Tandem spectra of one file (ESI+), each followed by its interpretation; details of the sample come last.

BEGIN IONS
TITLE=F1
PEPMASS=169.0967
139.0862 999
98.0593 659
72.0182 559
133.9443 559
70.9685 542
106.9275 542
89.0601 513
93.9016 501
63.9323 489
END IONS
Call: C8H13N2O2+; most likely C8H12N2O2 as [M+H]+. No structure assigned. Some main peaks are unassigned, so the spectrum may be mixed. Retention 3.4 min. CE 35.

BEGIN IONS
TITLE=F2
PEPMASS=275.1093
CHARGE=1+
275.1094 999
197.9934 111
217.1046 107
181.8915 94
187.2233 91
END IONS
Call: Tentative composition C10H20NaO7+. A better scan would help confirm this. Retention 3.4 min. CE 35.

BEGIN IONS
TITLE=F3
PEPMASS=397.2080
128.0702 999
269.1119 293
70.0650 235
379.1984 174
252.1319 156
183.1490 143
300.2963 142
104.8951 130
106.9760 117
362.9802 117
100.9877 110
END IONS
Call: Tentative composition C18H29N4O6+. Retention 3.4 min. CE 35.
Assigned peaks: m/z 70.0650 C4H8N+; m/z 128.0702 C6H10NO2+; m/z 183.1490 C10H19N2O+; m/z 269.1119 C12H17N2O5+

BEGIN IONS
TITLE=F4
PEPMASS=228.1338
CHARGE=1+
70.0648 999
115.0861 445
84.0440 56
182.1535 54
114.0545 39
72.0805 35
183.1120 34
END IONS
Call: [M+H]+ of C10H17N3O3; a weak lead is 1-[2-(propanoylamino)acetyl]pyrrolidine-2-carboxamide, CCC(=O)NCC(=O)N1CCCC1C(N)=O or something close to it. Class: Carboxylic acids and derivatives. Retention 3.4 min. CE 35.
Structure candidates for C10H17N3O3 [M+H]+, most likely first: 1-[2-(propanoylamino)acetyl]pyrrolidine-2-carboxamide, CCC(=O)NCC(=O)N1CCCC1C(N)=O (0.50); something else (0.50)
Assigned peaks: m/z 70.0648 C4H8N+; m/z 84.0440 C4H6NO+; m/z 115.0861 C5H11N2O+

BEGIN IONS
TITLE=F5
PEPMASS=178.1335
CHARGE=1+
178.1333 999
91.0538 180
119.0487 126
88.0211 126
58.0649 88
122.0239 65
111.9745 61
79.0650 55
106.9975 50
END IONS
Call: [M+H]+ of C10H15N3; a weak lead is Bethanidine, CN=C(NC)NCc1ccccc1 or something close to it. Retention 3.5 min. CE 35.

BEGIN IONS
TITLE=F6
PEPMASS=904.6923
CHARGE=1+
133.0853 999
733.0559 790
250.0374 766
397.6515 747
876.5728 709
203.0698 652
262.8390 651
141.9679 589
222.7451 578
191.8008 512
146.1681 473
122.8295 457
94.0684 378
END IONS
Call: Tentative composition C46H98NO15+. A better scan would help confirm this. Some main peaks are unassigned, so the spectrum may be mixed. Retention 3.5 min. CE 35.

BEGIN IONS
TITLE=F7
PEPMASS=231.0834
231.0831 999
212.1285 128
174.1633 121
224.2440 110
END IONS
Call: Tentative composition C8H16NaO6+. Another ion of the same compound would help confirm this. Retention 3.5 min. CE 35.

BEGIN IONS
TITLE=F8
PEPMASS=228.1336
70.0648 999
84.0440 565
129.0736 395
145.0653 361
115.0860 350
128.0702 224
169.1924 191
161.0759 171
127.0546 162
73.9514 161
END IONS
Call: C10H18N3O3+; most likely C10H17N3O3 as [M+H]+. No structure assigned. Class: Carboxylic acids and derivatives. A better scan would help confirm this. The spectrum may be mixed. Retention 3.5 min. CE 35.
Structure candidates for C10H17N3O3 [M+H]+, most likely first: 1-[2-(propanoylamino)acetyl]pyrrolidine-2-carboxamide, CCC(=O)NCC(=O)N1CCCC1C(N)=O (0.46); something else (0.54)
Assigned peaks: m/z 70.0648 C4H8N+; m/z 84.0440 C4H6NO+; m/z 115.0860 C5H11N2O+; m/z 128.0702 C6H10NO2+

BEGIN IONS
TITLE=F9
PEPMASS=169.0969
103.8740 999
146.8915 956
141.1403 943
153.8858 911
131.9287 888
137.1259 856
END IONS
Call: Tentative composition C8H13N2O2+. Some main peaks are unassigned, so the spectrum may be mixed. Retention 3.5 min. CE 35.

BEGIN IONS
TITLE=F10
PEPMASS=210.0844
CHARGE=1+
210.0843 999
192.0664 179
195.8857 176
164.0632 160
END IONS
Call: Tentative composition C7H13N3NaO3+. Another ion of the same compound would help confirm this. Retention 3.5 min. CE 35.

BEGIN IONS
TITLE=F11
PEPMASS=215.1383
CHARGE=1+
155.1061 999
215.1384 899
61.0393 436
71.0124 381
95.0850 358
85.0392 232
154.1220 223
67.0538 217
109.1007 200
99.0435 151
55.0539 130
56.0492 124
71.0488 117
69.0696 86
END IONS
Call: Tentatively Dethiobiotin, CC1NC(=O)NC1CCCCCC(=O)O (C10H18N2O3, [M+H]+). Retention 3.5 min. CE 35.
Structure candidates for C10H18N2O3 [M+H]+, most likely first: Dethiobiotin, CC1NC(=O)NC1CCCCCC(=O)O (0.59); something else (0.41)
Assigned peaks: m/z 55.0539 C4H7+; m/z 56.0492 C3H6N+; m/z 67.0538 C5H7+; m/z 69.0696 C5H9+; m/z 71.0124 C3H3O2+; m/z 71.0488 C4H7O+; m/z 85.0392 C3H5N2O+; m/z 95.0850 C7H11+; m/z 99.0435 C5H7O2+; m/z 109.1007 C8H13+; m/z 154.1220 C9H16NO+ (loss of CH3NO2); m/z 155.1061 C9H15O2+ (loss of CH4N2O); m/z 215.1384 C10H19N2O3+ (precursor)

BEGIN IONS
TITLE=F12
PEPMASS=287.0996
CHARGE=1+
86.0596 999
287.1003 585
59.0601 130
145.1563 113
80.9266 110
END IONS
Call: [M+Na]+ of C13H16N2O4; a weak lead is Phenylacetylglutamine, NC(=O)CCC(NC(=O)Cc1ccccc1)C(=O)O or something close to it. Class: Carboxylic acids and derivatives. A better scan would help confirm this. Retention 3.5 min. CE 35.
Structure candidates for C13H16N2O4 [M+Na]+, most likely first: Phenylacetylglutamine, NC(=O)CCC(NC(=O)Cc1ccccc1)C(=O)O (0.31); something else (0.69)
Assigned peaks: m/z 59.0601 C2H7N2+; m/z 86.0596 C4H8NO+; m/z 287.1003 C13H16N2NaO4+ (precursor)

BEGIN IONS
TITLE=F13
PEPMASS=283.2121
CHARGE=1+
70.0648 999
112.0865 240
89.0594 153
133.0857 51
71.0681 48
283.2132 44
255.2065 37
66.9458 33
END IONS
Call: Formula candidates: C14H27N4O2+ 0.65. Under C14H27N4O2+: fragments: 112.0865 C5H10N3+, 70.0648 C4H8N+. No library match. The spectrum may be mixed. Retention 3.5 min. CE 35.

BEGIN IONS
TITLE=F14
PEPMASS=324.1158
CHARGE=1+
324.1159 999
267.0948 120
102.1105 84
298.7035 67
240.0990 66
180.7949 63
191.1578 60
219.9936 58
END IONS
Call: [M+Na]+ of C12H19N3O6; a weak lead is Glypromate, NCC(=O)N1CCCC1C(=O)NC(CCC(=O)O)C(=O)O or something close to it. Retention 3.5 min. CE 35.

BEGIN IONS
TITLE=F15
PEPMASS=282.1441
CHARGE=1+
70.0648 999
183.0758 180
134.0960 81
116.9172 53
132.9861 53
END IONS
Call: Tentative composition C13H20N3O4+. Retention 3.5 min. CE 35.
Assigned peaks: m/z 70.0648 C4H8N+; m/z 134.0960 C9H12N+; m/z 183.0758 C8H11N2O3+ (loss of C5H9NO)

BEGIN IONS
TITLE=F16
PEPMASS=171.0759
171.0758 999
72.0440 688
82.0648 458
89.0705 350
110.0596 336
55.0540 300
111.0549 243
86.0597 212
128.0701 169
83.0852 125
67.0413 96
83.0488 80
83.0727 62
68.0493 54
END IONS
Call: C7H11N2O3+; most likely C7H10N2O3 as [M+H]+. No structure assigned. The spectrum may be mixed. Retention 3.6 min. CE 35.
Structure candidates for C7H10N2O3 [M+H]+, most likely first: CC1=C(C(=O)O)C(C)NC(=O)N1 (0.49); 5-cyclopropyl-2-oxoimidazolidine-4-carboxylic acid, O=C1NC(C(=O)O)C(C2CC2)N1 (0.04); something else (0.47)
Assigned peaks: m/z 55.0540 C4H7+; m/z 68.0493 C4H6N+; m/z 72.0440 C3H6NO+ (loss of C4H5NO2); m/z 82.0648 C5H8N+ (loss of C2H3NO3); m/z 83.0488 C5H7O+ (loss of C2H4N2O2); m/z 83.0852 C6H11+ (loss of CN2O3); m/z 86.0597 C4H8NO+ (loss of C3H3NO2); m/z 89.0705 C3H9N2O+ (loss of C4H2O2); m/z 110.0596 C6H8NO+ (loss of CH3NO2); m/z 111.0549 C5H7N2O+ (loss of C2H4O2); m/z 128.0701 C6H10NO2+ (loss of HNCO); m/z 171.0758 C7H11N2O3+ (precursor)

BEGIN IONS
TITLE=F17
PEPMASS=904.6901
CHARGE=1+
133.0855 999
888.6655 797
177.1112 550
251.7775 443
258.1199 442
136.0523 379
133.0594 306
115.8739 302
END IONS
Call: Tentative composition C46H98NO15+. A better scan would help confirm this. Retention 3.6 min. CE 35.

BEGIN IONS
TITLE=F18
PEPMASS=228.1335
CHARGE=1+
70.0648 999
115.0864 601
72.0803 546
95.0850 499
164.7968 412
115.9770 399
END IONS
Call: Tentative composition C10H18N3O3+. Class: Carboxylic acids and derivatives. Retention 3.6 min. CE 35.
Assigned peaks: m/z 70.0648 C4H8N+; m/z 72.0803 C4H10N+; m/z 95.0850 C7H11+; m/z 115.0864 C5H11N2O+

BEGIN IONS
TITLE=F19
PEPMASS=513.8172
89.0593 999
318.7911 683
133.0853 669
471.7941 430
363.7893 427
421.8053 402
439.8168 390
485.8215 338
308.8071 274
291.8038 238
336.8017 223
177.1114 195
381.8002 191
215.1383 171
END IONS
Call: Likely inorganic or metal-containing ion. The spectrum may be mixed. Retention 3.6 min. CE 35.

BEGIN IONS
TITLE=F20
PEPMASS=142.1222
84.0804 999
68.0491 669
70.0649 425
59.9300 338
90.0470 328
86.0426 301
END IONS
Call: C8H16NO+; most likely C8H15NO as [M+H]+. No structure assigned. The spectrum may be mixed. Retention 3.6 min. CE 35.
Structure candidates for C8H15NO [M+H]+, most likely first: Hygrine, CC(=O)CC1CCCN1C (0.44); Pelletierine, CC(=O)CC1CCCCN1 (0.08); CC(O)CN1C=CCCC1 (in silico) (0.03); something else (0.45)
Assigned peaks: m/z 68.0491 C4H6N+ (loss of C4H10O); m/z 70.0649 C4H8N+ (loss of C4H8O); m/z 84.0804 C5H10N+ (loss of C3H6O)

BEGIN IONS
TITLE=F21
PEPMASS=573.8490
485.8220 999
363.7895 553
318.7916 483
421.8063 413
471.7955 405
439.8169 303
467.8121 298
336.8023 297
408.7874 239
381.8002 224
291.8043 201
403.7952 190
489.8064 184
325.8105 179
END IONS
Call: Likely inorganic or metal-containing ion. Retention 3.6 min. CE 35.

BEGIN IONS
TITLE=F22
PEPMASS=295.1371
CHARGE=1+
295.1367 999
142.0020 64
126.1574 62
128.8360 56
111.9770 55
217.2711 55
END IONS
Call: Composition C11H20N4NaO4+; not identified further. Another ion of the same compound would help confirm this. Retention 3.6 min. CE 35.

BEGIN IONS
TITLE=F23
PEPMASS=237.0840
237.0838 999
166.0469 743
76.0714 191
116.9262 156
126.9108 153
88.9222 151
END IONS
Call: Tentative composition C9H14N2NaO4+. A better scan would help confirm this. Retention 3.6 min. CE 35.
Assigned peaks: m/z 166.0469 C6H9NNaO3+ (loss of C3H5NO); m/z 237.0838 C9H14N2NaO4+ (precursor)

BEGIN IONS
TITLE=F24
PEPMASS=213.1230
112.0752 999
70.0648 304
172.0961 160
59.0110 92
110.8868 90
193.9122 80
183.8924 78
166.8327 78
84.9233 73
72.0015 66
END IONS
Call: Composition C10H17N2O3+; not identified further. A better scan would help confirm this. Retention 3.7 min. CE 35.
Assigned peaks: m/z 70.0648 C4H8N+; m/z 112.0752 C6H10NO+; m/z 172.0961 C8H14NO3+ (loss of C2H3N)

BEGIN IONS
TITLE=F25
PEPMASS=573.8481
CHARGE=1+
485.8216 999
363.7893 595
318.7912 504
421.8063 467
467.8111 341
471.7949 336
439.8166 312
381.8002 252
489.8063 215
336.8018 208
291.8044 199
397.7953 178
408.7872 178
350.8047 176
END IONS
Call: Likely inorganic or metal-containing ion. Retention 3.7 min. CE 35.

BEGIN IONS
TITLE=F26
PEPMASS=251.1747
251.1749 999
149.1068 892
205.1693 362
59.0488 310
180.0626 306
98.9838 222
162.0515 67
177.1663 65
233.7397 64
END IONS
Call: C14H23N2O2+; most likely C14H22N2O2 as [M+H]+. No structure assigned. The spectrum may be mixed. Retention 3.7 min. CE 35.
Assigned peaks: m/z 59.0488 C3H7O+; m/z 149.1068 C9H13N2+; m/z 205.1693 C13H21N2+ (loss of CH2O2); m/z 251.1749 C14H23N2O2+ (precursor)

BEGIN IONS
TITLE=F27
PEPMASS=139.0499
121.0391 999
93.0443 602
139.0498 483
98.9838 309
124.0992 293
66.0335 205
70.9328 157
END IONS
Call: [M+H]+ of C6H6N2O2, probably Urocanic acid, O=C(O)C=Cc1cnc[nH]1. Class: Azoles. The spectrum may be mixed. Retention 3.7 min. CE 35.
Structure candidates for C6H6N2O2 [M+H]+, most likely first: Urocanic acid, O=C(O)C=Cc1cnc[nH]1 (0.83); something else (0.17)
Assigned peaks: m/z 66.0335 C4H4N+ (loss of C2H3NO2); m/z 93.0443 C5H5N2+ (loss of CH2O2); m/z 121.0391 C6H5N2O+ (loss of H2O); m/z 139.0498 C6H7N2O2+ (precursor)

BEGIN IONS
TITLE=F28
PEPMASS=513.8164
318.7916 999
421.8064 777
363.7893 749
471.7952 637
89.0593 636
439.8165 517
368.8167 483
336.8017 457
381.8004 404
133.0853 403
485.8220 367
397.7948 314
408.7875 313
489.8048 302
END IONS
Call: Likely inorganic or metal-containing ion. Retention 3.7 min. CE 35.

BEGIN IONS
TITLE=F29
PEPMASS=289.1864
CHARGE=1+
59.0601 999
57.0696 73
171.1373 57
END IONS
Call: Tentative composition C12H25N4O4+. Retention 3.7 min. CE 35.
Assigned peaks: m/z 57.0696 C4H9+; m/z 59.0601 C2H7N2+; m/z 171.1373 C10H19O2+

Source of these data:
Organism: Homo sapiens
Acquired on: Obitrap ID-X Tribrid
Time: 2-10 days (fresh, pre-placement)
Material: tibial bone
Method: HILIC, positive ESI, metabolomics
Clinical group: deceased body donor
Decomposition stage: Fresh
Data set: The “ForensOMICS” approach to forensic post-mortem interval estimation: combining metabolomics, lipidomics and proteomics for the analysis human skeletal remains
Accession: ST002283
